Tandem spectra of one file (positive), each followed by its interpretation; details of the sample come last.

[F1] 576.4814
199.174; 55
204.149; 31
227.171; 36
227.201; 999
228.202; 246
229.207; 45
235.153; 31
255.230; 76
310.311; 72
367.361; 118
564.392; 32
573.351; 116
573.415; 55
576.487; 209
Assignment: Best ion formula, uncertain: C32H66NO7+. This ion alone may not settle the call. Confidence 0.87. RT = 551 s.
Peaks: 576.487 precursor; 310.311 C20H40NO+; 255.230 C16H31O2+; 227.201 C14H27O2+

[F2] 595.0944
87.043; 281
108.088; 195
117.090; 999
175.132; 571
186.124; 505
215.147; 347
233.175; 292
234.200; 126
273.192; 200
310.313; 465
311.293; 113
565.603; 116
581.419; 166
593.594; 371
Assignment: Low-mass fragments fit 87.043 C4H7O2+. No formula scored well. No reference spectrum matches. RT = 552 s

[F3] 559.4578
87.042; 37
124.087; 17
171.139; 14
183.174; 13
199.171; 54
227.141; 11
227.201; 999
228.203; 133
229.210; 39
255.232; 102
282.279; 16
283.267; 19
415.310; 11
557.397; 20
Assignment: [M+H]+ of C32H62O7; a weak lead is CCCCCCCCCCCC(=O)OCCOCCOCCOCCOC(=O)CCCCCCCCCCC or something close to it. Confidence 0.68. RT = 552 s.
Candidates for C32H62O7 [M+H]+, with the chance of each: CCCCCCCCCCCC(=O)OCCOCCOCCOCCOC(=O)CCCCCCCCCCC 0.68; none of these 0.32
Peaks: 255.232 C16H31O2+; 227.201 C14H27O2+

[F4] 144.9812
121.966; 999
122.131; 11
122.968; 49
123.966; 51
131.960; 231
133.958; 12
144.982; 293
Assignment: Reads as inorganic or metal-containing ion. Confidence 0.80. RT = 554 s

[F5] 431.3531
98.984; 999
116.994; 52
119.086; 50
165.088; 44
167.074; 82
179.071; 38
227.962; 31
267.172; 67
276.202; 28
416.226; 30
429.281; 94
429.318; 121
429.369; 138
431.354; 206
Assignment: Best ion formula, uncertain: C28H47O3+. A better scan would help confirm this. Some main peaks are unassigned, so the spectrum may be mixed. RT = 555 s

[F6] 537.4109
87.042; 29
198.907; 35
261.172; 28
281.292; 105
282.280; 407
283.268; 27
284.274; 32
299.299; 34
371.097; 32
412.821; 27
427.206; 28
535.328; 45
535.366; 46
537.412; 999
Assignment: Best ion formula, uncertain: C30H58NaO6+. This ion alone may not settle the call. RT = 556 s

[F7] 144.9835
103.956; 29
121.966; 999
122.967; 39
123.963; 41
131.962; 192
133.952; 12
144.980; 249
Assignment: Reads as inorganic or metal-containing ion. Confidence 0.80. RT = 557 s

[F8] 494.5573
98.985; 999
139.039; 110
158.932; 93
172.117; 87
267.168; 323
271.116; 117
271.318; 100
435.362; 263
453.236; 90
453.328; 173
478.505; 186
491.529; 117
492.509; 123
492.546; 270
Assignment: Low-mass fragments fit 139.039 C7H7O3+. No formula scored well. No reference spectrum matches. RT = 558 s

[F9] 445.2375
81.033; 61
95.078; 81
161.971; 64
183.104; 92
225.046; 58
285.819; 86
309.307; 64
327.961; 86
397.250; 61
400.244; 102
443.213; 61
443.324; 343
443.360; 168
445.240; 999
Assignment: No formula scored well. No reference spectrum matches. RT = 560 s

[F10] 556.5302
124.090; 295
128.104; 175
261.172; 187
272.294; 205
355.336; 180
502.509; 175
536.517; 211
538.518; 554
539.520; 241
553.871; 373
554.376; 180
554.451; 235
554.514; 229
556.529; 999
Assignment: Best ion formula, uncertain: C34H70NO4+. Some main peaks are unassigned, so the spectrum may be mixed. RT = 561 s

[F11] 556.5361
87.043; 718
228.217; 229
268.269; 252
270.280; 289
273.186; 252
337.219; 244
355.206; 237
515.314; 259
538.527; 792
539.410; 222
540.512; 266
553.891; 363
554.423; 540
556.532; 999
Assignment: Losses from the precursor: H2O to 538.527. Low-mass fragments fit 87.043 C4H7O2+. No formula scored well. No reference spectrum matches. RT = 562 s

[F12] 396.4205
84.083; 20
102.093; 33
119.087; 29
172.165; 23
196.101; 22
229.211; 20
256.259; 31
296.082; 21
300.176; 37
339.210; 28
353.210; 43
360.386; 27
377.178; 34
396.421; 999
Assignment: Best ion formula, uncertain: C26H54NO+. A better scan would help confirm this. RT = 563 s

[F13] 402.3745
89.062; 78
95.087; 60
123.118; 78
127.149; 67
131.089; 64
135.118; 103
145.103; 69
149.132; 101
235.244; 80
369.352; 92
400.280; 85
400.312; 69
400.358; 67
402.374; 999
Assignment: Best ion formula, uncertain: C27H48NO+. A better scan would help confirm this. RT = 566 s

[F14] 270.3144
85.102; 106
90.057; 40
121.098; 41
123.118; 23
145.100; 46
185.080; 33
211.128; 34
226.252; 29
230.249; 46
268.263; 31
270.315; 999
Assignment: Ion formula C18H40N+; adduct and structure open. A better scan would help confirm this. RT = 567 s

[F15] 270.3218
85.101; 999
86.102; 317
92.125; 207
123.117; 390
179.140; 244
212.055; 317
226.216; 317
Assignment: No formula scored well. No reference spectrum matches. RT = 568 s

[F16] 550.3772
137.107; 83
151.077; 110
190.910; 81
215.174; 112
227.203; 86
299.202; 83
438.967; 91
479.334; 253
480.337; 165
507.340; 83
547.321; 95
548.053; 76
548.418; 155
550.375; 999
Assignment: Low-mass fragments fit 137.107 C8H13N2+. No formula scored well. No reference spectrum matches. RT = 575 s

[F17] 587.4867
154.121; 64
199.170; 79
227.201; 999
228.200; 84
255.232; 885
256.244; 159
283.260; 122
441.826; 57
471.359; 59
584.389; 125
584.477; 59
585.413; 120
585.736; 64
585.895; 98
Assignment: Best ion formula, uncertain: C34H67O7+. Confidence 0.74. RT = 579 s.
Peaks: 255.232 C16H31O2+; 227.201 C14H27O2+; 199.170 C12H23O2+

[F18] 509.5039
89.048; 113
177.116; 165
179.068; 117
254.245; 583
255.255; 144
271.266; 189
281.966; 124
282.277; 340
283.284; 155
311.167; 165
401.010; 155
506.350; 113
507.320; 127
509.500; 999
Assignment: Best ion formula, uncertain: C32H65N2O2+. A better scan would help confirm this. RT = 581 s

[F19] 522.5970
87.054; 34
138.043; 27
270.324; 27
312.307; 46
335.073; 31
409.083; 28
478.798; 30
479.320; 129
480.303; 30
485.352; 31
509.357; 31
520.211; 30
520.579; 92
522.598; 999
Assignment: Best ion formula, uncertain: C36H76N+. RT = 581 s

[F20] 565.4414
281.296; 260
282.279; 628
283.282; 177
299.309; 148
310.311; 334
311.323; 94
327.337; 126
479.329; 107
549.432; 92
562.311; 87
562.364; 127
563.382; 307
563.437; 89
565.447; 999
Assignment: Best ion formula, uncertain: C32H62NaO6+. This ion alone may not settle the call. Some main peaks are unassigned, so the spectrum may be mixed. RT = 583 s

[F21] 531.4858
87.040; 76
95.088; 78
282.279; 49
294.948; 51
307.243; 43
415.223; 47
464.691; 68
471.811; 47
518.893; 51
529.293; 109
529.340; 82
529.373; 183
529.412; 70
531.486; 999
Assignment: Best ion formula, uncertain: C32H64N2NaO2+. This ion alone may not settle the call. RT = 584 s

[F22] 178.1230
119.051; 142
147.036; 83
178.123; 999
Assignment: Ion formula C11H16NO+; adduct and structure open. A better scan would help confirm this. RT = 584 s

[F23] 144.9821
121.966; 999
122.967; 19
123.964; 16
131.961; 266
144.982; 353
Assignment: Reads as inorganic or metal-containing ion. Confidence 0.80. RT = 588 s

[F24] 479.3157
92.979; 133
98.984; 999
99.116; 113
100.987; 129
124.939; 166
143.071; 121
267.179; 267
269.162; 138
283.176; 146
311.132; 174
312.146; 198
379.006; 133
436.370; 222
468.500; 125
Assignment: Low-mass fragments fit 143.071 C7H11O3+, 99.116 C7H15+. No formula scored well. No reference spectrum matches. RT = 591 s

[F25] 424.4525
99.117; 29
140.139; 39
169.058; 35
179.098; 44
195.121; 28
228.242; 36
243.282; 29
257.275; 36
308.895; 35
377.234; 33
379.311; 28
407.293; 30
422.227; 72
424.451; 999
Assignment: Best ion formula, uncertain: C28H58NO+. A better scan would help confirm this. RT = 599 s

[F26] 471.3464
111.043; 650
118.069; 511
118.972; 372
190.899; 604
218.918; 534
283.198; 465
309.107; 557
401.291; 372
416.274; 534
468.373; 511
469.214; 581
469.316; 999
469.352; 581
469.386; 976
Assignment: Best ion formula, uncertain: C30H47O4+. A better scan would help confirm this. RT = 601 s

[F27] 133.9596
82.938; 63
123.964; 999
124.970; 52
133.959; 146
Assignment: Reads as inorganic or metal-containing ion. A better scan would help confirm this. Confidence 0.74. RT = 604 s

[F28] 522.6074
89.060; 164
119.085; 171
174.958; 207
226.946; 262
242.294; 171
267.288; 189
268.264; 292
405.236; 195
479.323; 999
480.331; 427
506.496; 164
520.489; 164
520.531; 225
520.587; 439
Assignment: Low-mass fragments fit 119.085 C9H11+, 89.060 C4H9O2+. No formula scored well. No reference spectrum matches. RT = 607 s

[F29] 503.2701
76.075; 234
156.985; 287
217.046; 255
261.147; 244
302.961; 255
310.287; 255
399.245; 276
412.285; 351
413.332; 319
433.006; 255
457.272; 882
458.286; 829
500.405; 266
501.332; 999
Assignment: Low-mass fragments fit 76.075 C3H10NO+. No formula scored well. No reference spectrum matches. RT = 608 s

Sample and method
Organism: Homo sapiens
Instrument: maXis impact HD
Study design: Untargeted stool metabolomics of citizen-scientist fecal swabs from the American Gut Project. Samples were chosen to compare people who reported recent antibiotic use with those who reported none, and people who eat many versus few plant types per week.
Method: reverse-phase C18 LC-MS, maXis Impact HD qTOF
Material: stool (fecal swab)
Extract: 90% ethanol-water
Project: American Gut Phase 1 - Metabolomics
